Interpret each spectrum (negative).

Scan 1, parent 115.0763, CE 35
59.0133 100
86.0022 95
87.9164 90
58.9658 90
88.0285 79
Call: Composition C6H11O2-; not identified further. A better scan would help confirm this. Much of the strong signal is not assigned to this ion. The spectrum may be mixed. Elutes at 411 s.

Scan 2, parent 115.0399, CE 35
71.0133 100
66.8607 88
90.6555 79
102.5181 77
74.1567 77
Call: Tentative composition C5H7O3-. A better scan would help confirm this. Much of the strong signal is not assigned to this ion. The spectrum may be mixed. Elutes at 405 s.

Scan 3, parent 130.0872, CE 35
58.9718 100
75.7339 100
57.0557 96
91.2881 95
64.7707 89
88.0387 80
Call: Tentative composition C6H12NO2-. A better scan would help confirm this. Much of the strong signal is not assigned to this ion. Elutes at 409 s.

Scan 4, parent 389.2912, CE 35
59.0135 100 C2H3O2-
78.9585 8
126.0424 5
230.2579 5
123.9715 4
50.0348 4
Call: Tentative composition C21H41O6-. Confidence 0.78. Elutes at 405 s.

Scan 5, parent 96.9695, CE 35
78.9587 100 O3P- loss of H2O
60.9928 5
96.9692 5 H2O4P- (precursor)
Call: Composition H2O4P-; not identified further. Possibly formed in the source. Confidence 0.95. Elutes at 401 s.

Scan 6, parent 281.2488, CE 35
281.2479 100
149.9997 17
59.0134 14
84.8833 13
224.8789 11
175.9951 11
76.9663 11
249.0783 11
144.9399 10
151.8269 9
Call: Tentative composition C18H33O2-. A better scan would help confirm this. Elutes at 400 s.

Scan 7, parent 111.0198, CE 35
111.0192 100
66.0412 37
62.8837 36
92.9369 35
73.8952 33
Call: Likely inorganic or metal-containing ion. Confidence 0.65. Elutes at 403 s.

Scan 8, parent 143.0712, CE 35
59.0135 100 C2H3O2- loss of C5H8O
Call: Ion C7H11O3-, likely [M-H]- of C7H12O3; structure open. Confidence 0.70. The spectrum may be mixed. Elutes at 407 s.

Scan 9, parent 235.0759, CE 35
134.0277 100 C4H8NO2S- loss of C4H7NO2
59.0134 30 C2H3O2- loss of C6H12N2O2S
235.0763 25 C8H15N2O4S- (precursor)
146.9713 16
197.8079 13
94.8852 12
120.0821 11 C8H10N- loss of H5NO4S
Call: Ion C8H15N2O4S-, likely [M-H]- of C8H16N2O4S; structure open. Confidence 0.79. Elutes at 410 s.

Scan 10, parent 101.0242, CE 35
59.0136 100 C2H3O2- loss of C2H2O
57.0341 23 C3H5O- loss of CO2
93.8404 16
75.8339 16
61.4682 16
65.4482 16
Call: Tentative composition C4H5O3-. Confidence 0.87. Elutes at 410 s.

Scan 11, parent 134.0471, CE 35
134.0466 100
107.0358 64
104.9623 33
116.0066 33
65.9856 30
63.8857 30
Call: Composition C5H4N5-; not identified further. A better scan would help confirm this. Elutes at 411 s.

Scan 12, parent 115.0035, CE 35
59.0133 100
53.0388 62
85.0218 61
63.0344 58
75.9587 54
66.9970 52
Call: Tentative composition C4H3O4-. A better scan would help confirm this. Much of the strong signal is not assigned to this ion. Elutes at 401 s.

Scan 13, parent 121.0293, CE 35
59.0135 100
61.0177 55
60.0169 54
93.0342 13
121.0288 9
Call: Ion C7H5O2-, likely [M-H]- of C7H6O2; structure open. Elutes at 410 s.

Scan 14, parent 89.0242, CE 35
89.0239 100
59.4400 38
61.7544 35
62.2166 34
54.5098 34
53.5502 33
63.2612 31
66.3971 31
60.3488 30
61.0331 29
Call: Tentative composition C3H5O3-. A better scan would help confirm this. Much of the strong signal is not assigned to this ion. Elutes at 407 s.

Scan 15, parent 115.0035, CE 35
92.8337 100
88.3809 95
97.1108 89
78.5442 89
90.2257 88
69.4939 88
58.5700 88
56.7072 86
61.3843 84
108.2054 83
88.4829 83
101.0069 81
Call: Tentative composition C4H3O4-. A better scan would help confirm this. Much of the strong signal is not assigned to this ion. The spectrum may be mixed. Elutes at 407 s.

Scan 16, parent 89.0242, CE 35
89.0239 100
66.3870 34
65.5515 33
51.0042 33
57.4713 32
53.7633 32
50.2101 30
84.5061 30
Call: Tentative composition C3H5O3-. A better scan would help confirm this. Much of the strong signal is not assigned to this ion. Elutes at 402 s.

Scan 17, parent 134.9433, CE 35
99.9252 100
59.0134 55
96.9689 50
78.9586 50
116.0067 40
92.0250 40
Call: Likely inorganic or metal-containing ion. Confidence 0.80. The spectrum may be mixed. Elutes at 400 s.

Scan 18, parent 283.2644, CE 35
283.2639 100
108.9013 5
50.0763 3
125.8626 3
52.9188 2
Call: Composition C18H35O2-; not identified further. A better scan would help confirm this. Elutes at 406 s.

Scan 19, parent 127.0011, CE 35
59.0135 100 C2H3O2- loss of CHNaO2
65.3475 9
51.1187 8
99.3483 8
82.1762 8
51.2864 8
58.5457 7
56.9308 7
Call: Tentative composition C3H4NaO4-. Another ion of the same compound would help confirm this. Confidence 0.74. Elutes at 403 s.

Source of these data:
Source: Vibrio cholerae
MS platform: Thermo Fusion Orbitrap
Study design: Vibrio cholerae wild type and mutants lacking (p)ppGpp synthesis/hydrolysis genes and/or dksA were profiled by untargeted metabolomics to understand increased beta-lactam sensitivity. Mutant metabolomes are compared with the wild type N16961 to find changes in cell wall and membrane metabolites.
Material: bacterial cells
Method: hilic neg
Strain: N16961 background
Data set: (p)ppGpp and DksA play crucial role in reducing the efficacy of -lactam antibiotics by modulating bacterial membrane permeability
